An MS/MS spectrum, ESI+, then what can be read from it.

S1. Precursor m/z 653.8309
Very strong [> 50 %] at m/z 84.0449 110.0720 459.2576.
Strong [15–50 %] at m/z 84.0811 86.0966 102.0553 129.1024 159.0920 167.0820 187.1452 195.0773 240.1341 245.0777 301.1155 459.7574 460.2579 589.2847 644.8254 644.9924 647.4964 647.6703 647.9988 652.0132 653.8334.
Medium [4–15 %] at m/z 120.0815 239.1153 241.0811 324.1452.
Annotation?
Not annotated. The spectrum may be mixed. Retention 242 s. Collision energy 15.

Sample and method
Acquired on: Waters SYNAPT G2-S
